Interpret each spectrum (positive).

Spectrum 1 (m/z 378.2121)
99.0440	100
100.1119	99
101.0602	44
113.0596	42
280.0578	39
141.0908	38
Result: Ion formula probably C17H32NO8+. Confidence 0.65. It comes off at 2.2 min. Collision energy 30.
Peaks:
- 141.0908 C8H13O2+
- 113.0596 C6H9O2+
- 101.0602 C5H9O2+
- 100.1119 C6H14N+
- 99.0440 C5H7O2+

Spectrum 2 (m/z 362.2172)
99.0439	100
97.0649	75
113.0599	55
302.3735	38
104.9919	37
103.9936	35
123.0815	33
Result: Ion formula probably C17H32NO7+. Confidence 0.58. It comes off at 2.2 min. Collision energy 30.
Structure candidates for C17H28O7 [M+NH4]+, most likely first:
- [6-oxo-6-(2-prop-2-enoyloxyethoxy)hexyl] 6-hydroxyhexanoate, C=CC(=O)OCCOC(=O)CCCCCOC(=O)CCCCCO, p=0.22
- other, p=0.78
Peaks:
- 113.0599 C6H9O2+
- 99.0439 C5H7O2+
- 97.0649 C6H9O+

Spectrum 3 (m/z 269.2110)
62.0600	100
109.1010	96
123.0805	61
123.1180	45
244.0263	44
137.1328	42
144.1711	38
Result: Ion formula probably C16H29O3+. This scan alone may not settle the call. The spectrum may be mixed. It comes off at 2.2 min. Collision energy 30.

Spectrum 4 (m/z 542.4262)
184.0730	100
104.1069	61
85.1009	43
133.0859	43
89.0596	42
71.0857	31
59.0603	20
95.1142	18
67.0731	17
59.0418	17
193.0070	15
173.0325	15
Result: Fragments with one fitting formula: 133.0859 C6H13O3+, 104.1069 C5H14NO+, 89.0596 C4H9O2+, 85.1009 C6H13+, 71.0857 C5H11+, 59.0603 C2H7N2+. Commonly read as 133.0859 (polyethylene glycol unit), 104.1069 (choline), 89.0596 (polyethylene glycol unit), though other structures fit. It comes off at 2.2 min. Collision energy 30.

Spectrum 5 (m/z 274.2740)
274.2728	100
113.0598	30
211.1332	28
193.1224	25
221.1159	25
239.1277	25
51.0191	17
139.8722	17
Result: Ion formula probably C16H36NO2+. Some main peaks are unassigned, so the spectrum may be mixed. The spectrum may be mixed. It comes off at 2.2 min. Collision energy 30.

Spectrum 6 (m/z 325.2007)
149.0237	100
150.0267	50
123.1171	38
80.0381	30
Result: Composition C18H29O5+; not identified further. This scan alone may not settle the call. Confidence 0.92. The spectrum may be mixed. It comes off at 2.2 min. Collision energy 30.
Peaks:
- 149.0237 C8H5O3+ (loss of C10H24O2)
- 123.1171 C9H15+

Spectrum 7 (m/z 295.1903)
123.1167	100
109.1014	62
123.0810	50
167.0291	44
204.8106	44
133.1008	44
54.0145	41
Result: Ion formula probably C17H27O4+. Confidence 0.65. The spectrum may be mixed. It comes off at 2.2 min. Collision energy 30.
Peaks:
- 133.1008 C10H13+ (loss of C7H14O4)
- 123.1167 C9H15+ (loss of C8H12O4)
- 123.0810 C8H11O+ (loss of C9H16O3)
- 109.1014 C8H13+ (loss of C9H14O4)

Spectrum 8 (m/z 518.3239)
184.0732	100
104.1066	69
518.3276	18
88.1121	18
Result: Likely the lipid LPC 18:3 (C26H48NO7P, [M+H]+). Confidence 0.72. It comes off at 2.2 min. Collision energy 30.
Peaks:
- 518.3276 C26H49NO7P+ (precursor)
- 184.0732 C5H15NO4P+
- 104.1066 C5H14NO+
- 88.1121 C5H14N+

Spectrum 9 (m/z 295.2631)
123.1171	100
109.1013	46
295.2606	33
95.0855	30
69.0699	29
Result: C19H35O2+; most likely C19H34O2 as [M+H]+. No structure assigned. Confidence 0.71. The spectrum may be mixed. It comes off at 2.2 min. Collision energy 30.
Peaks:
- 295.2606 C19H35O2+ (precursor)
- 123.1171 C9H15+ (loss of C10H20O2)
- 109.1013 C8H13+ (loss of C11H22O2)
- 95.0855 C7H11+
- 69.0699 C5H9+

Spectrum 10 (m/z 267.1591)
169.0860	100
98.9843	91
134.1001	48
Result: Composition C15H23O4+; not identified further. This scan alone may not settle the call. The spectrum may be mixed. It comes off at 2.2 min. Collision energy 30.

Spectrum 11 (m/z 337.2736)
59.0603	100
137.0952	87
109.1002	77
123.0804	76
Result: Ion formula probably C21H37O3+. Confidence 0.75. It comes off at 2.2 min. Collision energy 30.
Structure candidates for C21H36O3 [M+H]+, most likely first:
- 4-hydroxy-5-methyl-6-pentadecylpyran-2-one, CCCCCCCCCCCCCCCc1oc(=O)cc(O)c1C, p=0.29
- Plakortone C, CCC=CC(CC)CC(C)CC1(CC)CC2(CC)OC(=O)CC2O1, p=0.17
- 12-(3,4-dimethyl-5-propylfuran-2-yl)dodecanoic acid, CCCc1oc(CCCCCCCCCCCC(=O)O)c(C)c1C, p=0.04
- other, p=0.50
Peaks:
- 137.0952 C9H13O+
- 123.0804 C8H11O+
- 109.1002 C8H13+

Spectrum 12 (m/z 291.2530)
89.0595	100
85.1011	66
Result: C16H35O4+; most likely C16H34O4 as [M+H]+. No structure assigned. This scan alone may not settle the call. Confidence 0.92. The spectrum may be mixed. It comes off at 2.2 min. Collision energy 30.
Structure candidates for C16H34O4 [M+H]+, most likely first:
- 2-[2-(2-decoxyethoxy)ethoxy]ethanol, CCCCCCCCCCOCCOCCOCCO, p=0.45
- other, p=0.55
Peaks:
- 85.1011 C6H13+

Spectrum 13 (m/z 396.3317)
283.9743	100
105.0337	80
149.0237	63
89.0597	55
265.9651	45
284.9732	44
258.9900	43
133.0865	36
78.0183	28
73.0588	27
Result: Composition C20H46NO6+; not identified further. This scan alone may not settle the call. The spectrum may be mixed. It comes off at 2.2 min. Collision energy 30.

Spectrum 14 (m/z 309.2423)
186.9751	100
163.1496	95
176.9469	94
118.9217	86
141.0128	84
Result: Ion formula probably C19H33O3+. This scan alone may not settle the call. The spectrum may be mixed. It comes off at 2.2 min. Collision energy 30.

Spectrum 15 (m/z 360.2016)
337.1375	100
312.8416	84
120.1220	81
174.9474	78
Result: Ion formula probably C17H30NO7+. This scan alone may not settle the call. Some main peaks are unassigned, so the spectrum may be mixed. The spectrum may be mixed. It comes off at 2.2 min. Collision energy 30.

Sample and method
Organism or sample type: Caenorhabditis elegans
Instrument: Thermo Orbitrap ID-X Tribrid
Time: day 1 adult
Material: whole worms (day 1 adults)
Method: positive mode lipidomics, C18
Genotype: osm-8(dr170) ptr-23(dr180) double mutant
Medium: NGM plates with OP50, 51 mM NaCl
This injection: sample source: C.Elegans tissue
Dataset: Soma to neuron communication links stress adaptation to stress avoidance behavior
